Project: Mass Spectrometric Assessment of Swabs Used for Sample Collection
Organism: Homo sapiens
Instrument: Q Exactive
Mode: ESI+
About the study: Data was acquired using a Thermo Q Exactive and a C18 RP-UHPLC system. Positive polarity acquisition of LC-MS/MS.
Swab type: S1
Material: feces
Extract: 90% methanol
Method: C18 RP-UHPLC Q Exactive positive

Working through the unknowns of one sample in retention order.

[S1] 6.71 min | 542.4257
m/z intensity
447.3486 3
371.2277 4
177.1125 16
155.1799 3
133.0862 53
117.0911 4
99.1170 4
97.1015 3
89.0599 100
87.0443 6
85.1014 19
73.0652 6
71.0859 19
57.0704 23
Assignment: Tentatively CCCCCCCCCCCOCCOCCOCCOCCOCCOCCOCCOCCO or a related isomer (C27H56O9, [M+NH4]+). Likely class: Organooxygen compounds. (p = 0.61).
Annotated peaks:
- 57.0704 = C4H9+
- 71.0859 = C5H11+
- 73.0652 = C4H9O+
- 85.1014 = C6H13+
- 87.0443 = C4H7O2+
- 89.0599 = C4H9O2+
- 99.1170 = C7H15+
- 117.0911 = C6H13O2+
- 177.1125 = C8H17O4+
Ranked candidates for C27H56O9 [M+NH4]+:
- CCCCCCCCCCCOCCOCCOCCOCCOCCOCCOCCOCCO, p=0.61
- something else, p=0.39

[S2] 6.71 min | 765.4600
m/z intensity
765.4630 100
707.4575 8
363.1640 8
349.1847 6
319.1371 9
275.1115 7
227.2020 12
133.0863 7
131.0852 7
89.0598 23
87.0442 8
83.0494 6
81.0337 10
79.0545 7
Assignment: Tentatively CCCCCCCCCCCC(=O)OCCOCCOCCOCCOCCOCCOCCOCCOCCOCCOCCOCC(=O)O or a related isomer (C36H70O15, [M+Na]+). (p = 0.63).
Annotated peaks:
- 79.0545 = C6H7+
- 81.0337 = C5H5O+
- 83.0494 = C5H7O+
- 87.0442 = C4H7O2+
- 89.0598 = C4H9O2+
- 131.0852 = C10H11+
- 275.1115 = C10H20NaO7+
- 319.1371 = C12H24NaO8+
- 765.4630 = C36H70NaO15+ precursor
Ranked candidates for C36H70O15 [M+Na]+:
- CCCCCCCCCCCC(=O)OCCOCCOCCOCCOCCOCCOCCOCCOCCOCCOCCOCC(=O)O, p=0.63
- something else, p=0.37

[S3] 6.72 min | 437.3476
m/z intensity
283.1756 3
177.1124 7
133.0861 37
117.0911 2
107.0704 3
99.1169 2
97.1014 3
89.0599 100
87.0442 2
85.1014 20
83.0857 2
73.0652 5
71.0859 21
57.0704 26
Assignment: Tentatively CCCCCCCCCCCOCCOCCOCCOCCOCCOCCO or a related isomer (C23H48O7, [M+H]+). Likely class: Organooxygen compounds. (p = 0.60).
Annotated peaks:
- 57.0704 = C4H9+
- 71.0859 = C5H11+
- 73.0652 = C4H9O+
- 85.1014 = C6H13+
- 89.0599 = C4H9O2+
- 177.1124 = C8H17O4+
Ranked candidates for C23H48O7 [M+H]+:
- CCCCCCCCCCCOCCOCCOCCOCCOCCOCCO, p=0.60
- something else, p=0.40
